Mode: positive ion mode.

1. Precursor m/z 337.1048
337.106:100[C18H18NaO5+ precursor] 189.006:15 95.086:15[C7H11+] 69.070:12[C5H9+] 67.055:7[C5H7+] 81.070:7[C6H9+] 109.102:5[C8H13+] 174.992:4 55.055:4[C4H7+] 91.926:4 203.022:4 169.016:4 225.044:4 133.102:3[C10H13+] 143.001:3 179.904:3 319.900:3 297.177:3 116.039:3 89.047:3
Interpretation: Likely formula C18H18O5 ([M+Na]+, ion C18H18NaO5+). This scan alone may not settle the call. Estimated probability 0.76. Observed at 494 s.

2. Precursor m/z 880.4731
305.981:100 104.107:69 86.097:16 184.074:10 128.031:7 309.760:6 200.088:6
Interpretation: Low-mass fragments fit 104.107 C5H14NO+, 86.097 C5H12N+. Possible markers: 104.107 (choline). No formula scored well. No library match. Observed at 499 s.

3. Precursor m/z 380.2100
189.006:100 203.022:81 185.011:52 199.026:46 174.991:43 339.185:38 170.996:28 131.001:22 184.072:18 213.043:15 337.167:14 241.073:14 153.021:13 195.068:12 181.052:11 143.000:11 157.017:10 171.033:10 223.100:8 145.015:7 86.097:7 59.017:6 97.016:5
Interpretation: Likely metal adduct ion. Estimated probability 0.87. Observed at 500 s.

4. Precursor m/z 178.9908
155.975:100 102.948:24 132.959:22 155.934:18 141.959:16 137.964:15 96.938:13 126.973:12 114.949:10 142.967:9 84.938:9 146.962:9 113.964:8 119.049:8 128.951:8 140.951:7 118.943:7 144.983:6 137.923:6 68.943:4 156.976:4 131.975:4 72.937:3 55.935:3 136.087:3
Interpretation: Likely inorganic or metal-containing ion. Estimated probability 0.80. Observed at 501 s.

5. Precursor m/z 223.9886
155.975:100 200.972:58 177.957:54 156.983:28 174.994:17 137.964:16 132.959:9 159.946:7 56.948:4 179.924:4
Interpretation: Likely inorganic or metal-containing ion. Estimated probability 0.80. Observed at 504 s.

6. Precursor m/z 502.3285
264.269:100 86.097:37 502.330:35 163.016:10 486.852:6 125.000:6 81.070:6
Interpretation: Low-mass fragments fit 86.097 C5H12N+, 81.070 C6H9+. Possible markers: 86.097 (leucine or isoleucine immonium). Tentative formulas, best first: C26H49NO6P+ (score 0.40, explains 91%). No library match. Observed at 508 s.

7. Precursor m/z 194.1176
194.118:100[C11H16NO2+ precursor] 135.044:64[C8H7O2+ (C3H9N lost)] 58.066:18[C3H8N+] 107.049:2
Interpretation: [M]+ of C11H16NO2; best candidate, uncertain: (4-carboxyphenyl)methyl-trimethylazanium, C[N+](C)(C)Cc1ccc(C(=O)O)cc1. Estimated probability 0.58. Observed at 510 s.
Candidates for C11H16NO2 [M]+, with the chance of each: (4-carboxyphenyl)methyl-trimethylazanium, C[N+](C)(C)Cc1ccc(C(=O)O)cc1 (0.58); (3-carboxyphenyl)methyl-trimethylazanium, C[N+](C)(C)Cc1cccc(C(=O)O)c1 (0.06); none of these (0.36)

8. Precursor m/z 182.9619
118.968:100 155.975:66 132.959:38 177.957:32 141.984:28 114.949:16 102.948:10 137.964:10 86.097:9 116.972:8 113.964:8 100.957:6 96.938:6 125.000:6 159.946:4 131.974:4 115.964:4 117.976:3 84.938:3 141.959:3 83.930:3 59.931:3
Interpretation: Likely inorganic or metal-containing ion. Estimated probability 0.80. Observed at 512 s.

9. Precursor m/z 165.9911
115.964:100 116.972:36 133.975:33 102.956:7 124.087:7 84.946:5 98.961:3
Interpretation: Likely inorganic or metal-containing ion. Estimated probability 0.80. Observed at 514 s.

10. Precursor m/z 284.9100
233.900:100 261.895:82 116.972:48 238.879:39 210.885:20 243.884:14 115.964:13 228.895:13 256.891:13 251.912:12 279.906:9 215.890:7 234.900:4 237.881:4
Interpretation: Likely inorganic or metal-containing ion. Estimated probability 0.80. Observed at 514 s.

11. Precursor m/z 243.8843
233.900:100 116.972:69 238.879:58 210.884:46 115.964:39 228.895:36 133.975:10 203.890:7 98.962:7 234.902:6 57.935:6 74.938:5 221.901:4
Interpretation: Likely inorganic or metal-containing ion. Estimated probability 0.80. Observed at 516 s.

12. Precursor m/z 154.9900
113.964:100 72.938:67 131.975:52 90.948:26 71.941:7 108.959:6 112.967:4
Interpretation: Likely inorganic or metal-containing ion. Estimated probability 0.80. Observed at 517 s.

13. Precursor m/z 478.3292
86.097:100[C5H12N+] 478.330:93[C24H49NO6P+ precursor] 163.016:35[C5H8O4P+] 125.000:24[C2H6O4P+] 419.257:14[C21H40O6P+ (C3H9N lost)] 184.074:10[C5H15NO4P+] 71.073:8 181.026:8[C5H10O5P+] 57.070:7[C4H9+] 95.086:4[C7H11+] 71.086:3
Interpretation: Likely the lipid LPC 16:0 (C24H50NO7P, [M+H-H2O]+). Estimated probability 0.73. Observed at 518 s.

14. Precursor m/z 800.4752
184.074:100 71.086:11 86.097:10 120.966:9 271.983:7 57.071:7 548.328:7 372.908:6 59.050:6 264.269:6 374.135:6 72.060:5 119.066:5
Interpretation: Low-mass fragments fit 86.097 C5H12N+, 71.086 C5H11+, 59.050 C3H7O+, 57.071 C4H9+. No formula scored well. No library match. Observed at 518 s.

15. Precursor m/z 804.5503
146.982:100[C2H5NaO4P+] 86.097:67[C5H12N+] 184.074:37 621.485:32 95.086:7[C7H11+] 57.070:6[C4H9+] 81.070:6[C6H9+] 71.086:6[C5H11+] 93.070:6[C7H9+] 745.478:6[C41H71NaO8P+ (C3H9N lost)] 313.274:5[C19H37O3+] 97.102:5[C7H13+] 91.054:5[C7H7+] 67.055:5[C5H7+] 119.086:5[C9H11+] 622.489:4 489.430:4 706.471:3 364.783:3 71.073:3 79.054:3 83.086:3 69.070:3 109.102:3
Interpretation: Likely formula C44H80NO8P ([M+Na]+, ion C44H80NNaO8P+). Estimated probability 0.74. Observed at 520 s.

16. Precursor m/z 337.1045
337.105:100[C18H18NaO5+ precursor] 95.086:18[C7H11+] 189.006:18 81.070:15[C6H9+] 67.055:14[C5H7+] 308.901:5 174.992:5 55.055:5[C4H7+] 218.869:4 57.034:4[C3H5O+] 57.070:4[C4H9+] 135.015:4 213.811:4 69.070:3[C5H9+]
Interpretation: Likely formula C18H18O5 ([M+Na]+, ion C18H18NaO5+). Estimated probability 0.78. Observed at 524 s.

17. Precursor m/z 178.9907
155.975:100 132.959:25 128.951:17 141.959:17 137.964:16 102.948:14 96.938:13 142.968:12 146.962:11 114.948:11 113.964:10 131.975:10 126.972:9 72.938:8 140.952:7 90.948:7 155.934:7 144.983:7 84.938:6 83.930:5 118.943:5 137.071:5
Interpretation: Likely inorganic or metal-containing ion. Estimated probability 0.80. Observed at 533 s.

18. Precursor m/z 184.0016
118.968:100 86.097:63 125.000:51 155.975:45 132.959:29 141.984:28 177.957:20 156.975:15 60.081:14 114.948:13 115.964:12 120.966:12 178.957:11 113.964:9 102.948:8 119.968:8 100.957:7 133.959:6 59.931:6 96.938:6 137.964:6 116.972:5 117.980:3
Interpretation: Likely inorganic or metal-containing ion. Estimated probability 0.80. Observed at 534 s.

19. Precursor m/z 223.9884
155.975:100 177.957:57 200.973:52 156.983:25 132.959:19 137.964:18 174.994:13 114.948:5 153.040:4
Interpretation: Likely inorganic or metal-containing ion. Estimated probability 0.80. Observed at 534 s.

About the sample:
Source: Mus musculus
Mass spectrometer: Q Exactive
Sample metadata: method: reverse phase C18, positive ESI, Q Exactive; extract: methanol-water (1:1); material: esophagus
Title: ABX 3D Mouse Plates 1-16
Accession: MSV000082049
